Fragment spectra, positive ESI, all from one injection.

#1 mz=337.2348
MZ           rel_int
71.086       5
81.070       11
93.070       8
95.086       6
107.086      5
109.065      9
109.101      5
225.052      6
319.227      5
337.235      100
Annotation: Ion C20H33O4+, likely [M+H]+ of C20H32O4; structure open. A better scan would help confirm this. Confidence 0.79. Retention time: 236 s.

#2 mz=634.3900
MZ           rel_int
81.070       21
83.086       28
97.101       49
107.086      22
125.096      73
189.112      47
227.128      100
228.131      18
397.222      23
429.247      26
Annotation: Ion formula probably C33H57NNaO9+. This ion alone may not settle the call. Confidence 0.62. Retention time: 239 s.

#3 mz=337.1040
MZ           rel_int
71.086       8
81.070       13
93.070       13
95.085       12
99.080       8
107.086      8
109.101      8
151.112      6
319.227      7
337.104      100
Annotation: Assigned ions: 95.085 C7H11+, 93.070 C7H9+, 81.070 C6H9+. Ion C18H18NaO5+, likely [M+Na]+ of C18H18O5; structure open. Confidence 0.76. Retention time: 239 s.

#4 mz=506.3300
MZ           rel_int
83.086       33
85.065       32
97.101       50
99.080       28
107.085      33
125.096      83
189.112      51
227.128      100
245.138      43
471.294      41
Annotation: Main product ions: 245.138 C12H21O5+, 227.128 C12H19O4+, 189.112 C9H17O4+, 97.101 C7H13+. Ion C25H48NO9+, likely [M+NH4]+ of C25H44O9; structure open. Confidence 0.73. Retention time: 239 s.

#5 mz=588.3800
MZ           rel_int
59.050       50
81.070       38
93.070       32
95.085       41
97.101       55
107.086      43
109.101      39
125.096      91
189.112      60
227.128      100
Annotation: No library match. No confident formula. Fragments with one fitting formula: 109.101 C8H13+, 107.086 C8H11+, 97.101 C7H13+, 95.085 C7H11+, 59.050 C3H7O+. Retention time: 240 s.

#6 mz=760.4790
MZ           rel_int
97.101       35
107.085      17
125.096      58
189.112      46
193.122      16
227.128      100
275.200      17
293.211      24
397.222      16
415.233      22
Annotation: Ion formula probably C39H70NO13+. A better scan would help confirm this. Confidence 0.67. Retention time: 240 s.

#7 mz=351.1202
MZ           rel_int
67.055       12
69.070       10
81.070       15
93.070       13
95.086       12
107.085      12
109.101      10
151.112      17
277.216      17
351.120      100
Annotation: [M+Na]+ of C19H20O5; best candidate, uncertain: 2-(2-benzoyloxyethoxy)ethyl 4-methylbenzoate, Cc1ccc(C(=O)OCCOCCOC(=O)c2ccccc2)cc1. Class: Benzene and substituted derivatives. This ion alone may not settle the call. Confidence 0.53. Retention time: 240 s.

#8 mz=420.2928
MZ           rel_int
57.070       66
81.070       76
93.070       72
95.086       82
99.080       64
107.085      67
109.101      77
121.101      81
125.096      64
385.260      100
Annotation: Ion formula probably C21H42NO7+. A better scan would help confirm this. Confidence 0.81. Retention time: 240 s.

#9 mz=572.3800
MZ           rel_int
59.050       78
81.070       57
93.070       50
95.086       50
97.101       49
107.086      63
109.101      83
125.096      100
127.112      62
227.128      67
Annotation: Ion C30H54NO9+, likely [M+NH4]+ of C30H50O9; structure open. This ion alone may not settle the call. Confidence 0.70. Retention time: 240 s.

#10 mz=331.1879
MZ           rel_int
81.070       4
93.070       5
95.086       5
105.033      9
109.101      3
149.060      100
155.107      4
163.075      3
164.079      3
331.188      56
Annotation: [M+Na]+ of C18H28O4; best candidate, uncertain: 2-(2-heptoxyethoxy)ethyl benzoate, CCCCCCCOCCOCCOC(=O)c1ccccc1. A better scan would help confirm this. Confidence 0.61. Retention time: 241 s.
Ranked candidates for C18H28O4 [M+Na]+: 2-(2-heptoxyethoxy)ethyl benzoate, CCCCCCCOCCOCCOC(=O)c1ccccc1: 0.61 | something else: 0.39

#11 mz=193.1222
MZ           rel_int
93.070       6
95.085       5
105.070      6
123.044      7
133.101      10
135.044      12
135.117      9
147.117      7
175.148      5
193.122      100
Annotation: Assigned ions: 135.044 C8H7O2+, 133.101 C10H13+. Tentatively Jasmonic acid, CCC=CCC1C(=O)CCC1CC(=O)O or a related isomer (C12H18O3, [M+H-H2O]+). Confidence 0.63. Retention time: 241 s.

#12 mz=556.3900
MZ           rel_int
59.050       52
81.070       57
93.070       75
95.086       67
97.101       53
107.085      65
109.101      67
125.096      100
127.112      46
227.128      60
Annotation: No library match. No confident formula. Fragments with one fitting formula: 109.101 C8H13+, 107.085 C8H11+, 95.086 C7H11+, 93.070 C7H9+, 81.070 C6H9+. Retention time: 241 s.

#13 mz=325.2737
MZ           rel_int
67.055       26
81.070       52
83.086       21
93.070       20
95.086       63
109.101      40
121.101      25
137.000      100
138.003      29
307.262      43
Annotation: Ion formula C20H37O3+; adduct and structure open. Confidence 1.00. Retention time: 242 s.

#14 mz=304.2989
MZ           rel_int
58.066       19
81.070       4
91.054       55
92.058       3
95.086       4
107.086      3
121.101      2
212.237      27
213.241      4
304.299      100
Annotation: Tentatively Benzododecinium, CCCCCCCCCCCC[N+](C)(C)Cc1ccccc1 or a related isomer (C21H38N, [M]+). Class: Benzene and substituted derivatives. Confidence 0.51. Retention time: 242 s.
Ranked candidates for C21H38N [M]+: Benzododecinium, CCCCCCCCCCCC[N+](C)(C)Cc1ccccc1: 0.51 | something else: 0.49

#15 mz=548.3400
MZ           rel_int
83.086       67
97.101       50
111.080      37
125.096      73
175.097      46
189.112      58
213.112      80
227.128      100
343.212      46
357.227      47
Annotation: Tentatively CCCCCCCC(=O)OCC(COC(=O)CCC(=O)OC(C)CC(=O)O)OC(=O)CCCCCCC or a related isomer (C27H46O10, [M+NH4]+). Confidence 0.51. Retention time: 242 s.

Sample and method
Organism or sample type: Homo sapiens
Acquired on: Q Exactive
Time: day 5
Extract: ethanol-water (9:1)
Method: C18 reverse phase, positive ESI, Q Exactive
Material: oral cavity swab
Tags: SEED, untargeted metabolomics, fecal
MassIVE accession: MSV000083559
